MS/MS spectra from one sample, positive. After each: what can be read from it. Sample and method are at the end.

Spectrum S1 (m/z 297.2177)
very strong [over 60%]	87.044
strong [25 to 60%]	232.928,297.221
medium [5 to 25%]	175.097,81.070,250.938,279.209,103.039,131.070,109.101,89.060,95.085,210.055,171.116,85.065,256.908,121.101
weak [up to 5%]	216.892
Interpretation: Fragments with one fitting formula: 121.101 C9H13+, 109.101 C8H13+, 103.039 C4H7O3+, 95.085 C7H11+, 89.060 C4H9O2+, 87.044 C4H7O2+, 85.065 C5H9O+, 81.070 C6H9+. Formula: undetermined. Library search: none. Eluted at 0.8 min.

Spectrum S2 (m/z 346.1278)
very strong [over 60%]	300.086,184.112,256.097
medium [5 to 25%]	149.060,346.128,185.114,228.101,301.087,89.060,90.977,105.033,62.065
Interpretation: C18H20NO6+; most likely C18H19NO6 as [M+H]+. No structure assigned. Confidence 0.76. Eluted at 1.0 min.
Assigned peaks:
m/z 89.060 C4H9O2+
m/z 105.033 C7H5O+
m/z 149.060 C9H9O2+ (C9H11NO4 lost)
m/z 184.112 C13H14N+ (C5H6O6 lost)
m/z 228.101 C14H14NO2+ (C4H6O4 lost)
m/z 256.097 C15H14NO3+ (C3H6O3 lost)
m/z 300.086 C16H14NO5+ (C2H6O lost)
m/z 346.128 C18H20NO6+ (precursor)

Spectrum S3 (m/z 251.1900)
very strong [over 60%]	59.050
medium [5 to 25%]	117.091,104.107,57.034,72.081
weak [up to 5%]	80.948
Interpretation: Fragments with one fitting formula: 104.107 C5H14NO+, 72.081 C4H10N+, 59.050 C3H7O+. Formula: undetermined. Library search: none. Eluted at 2.1 min.

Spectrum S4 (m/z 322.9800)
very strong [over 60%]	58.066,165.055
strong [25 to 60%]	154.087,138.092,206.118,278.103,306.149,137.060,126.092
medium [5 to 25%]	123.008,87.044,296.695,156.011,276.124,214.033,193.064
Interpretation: Fragments with one fitting formula: 87.044 C4H7O2+, 58.066 C3H8N+. Formula: undetermined. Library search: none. Eluted at 2.2 min.

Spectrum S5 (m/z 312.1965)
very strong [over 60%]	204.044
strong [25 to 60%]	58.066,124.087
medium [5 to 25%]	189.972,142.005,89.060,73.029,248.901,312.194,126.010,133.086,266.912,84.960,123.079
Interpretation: Best ion formula, uncertain: C20H26NO2+. Some main peaks are unassigned, so the spectrum may be mixed. Eluted at 2.5 min.

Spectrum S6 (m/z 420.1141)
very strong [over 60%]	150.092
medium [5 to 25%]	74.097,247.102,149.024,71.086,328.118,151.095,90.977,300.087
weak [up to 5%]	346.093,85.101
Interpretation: Fragments with one fitting formula: 74.097 C4H12N+, 71.086 C5H11+. Formula: undetermined. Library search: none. Eluted at 2.6 min.

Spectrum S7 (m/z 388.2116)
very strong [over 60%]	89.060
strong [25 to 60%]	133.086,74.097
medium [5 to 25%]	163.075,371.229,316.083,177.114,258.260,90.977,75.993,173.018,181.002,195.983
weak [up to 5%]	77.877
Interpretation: Best ion formula, uncertain: C22H30NO5+. Confidence 0.64. Eluted at 2.8 min.
Assigned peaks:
m/z 74.097 C4H12N+
m/z 163.075 C10H11O2+

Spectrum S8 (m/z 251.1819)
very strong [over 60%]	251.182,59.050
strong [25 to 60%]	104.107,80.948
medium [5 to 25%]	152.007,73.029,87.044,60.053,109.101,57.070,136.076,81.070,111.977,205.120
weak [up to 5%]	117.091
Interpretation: Fragments with one fitting formula: 109.101 C8H13+, 81.070 C6H9+, 57.070 C4H9+. Formula: undetermined. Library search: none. Eluted at 3.2 min.

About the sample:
Organism: Homo sapiens
Acquired on: Q Exactive
Sample metadata: run type: standard; method: C18 reverse phase, positive ESI, Q Exactive; extract: ethanol-water (9:1)
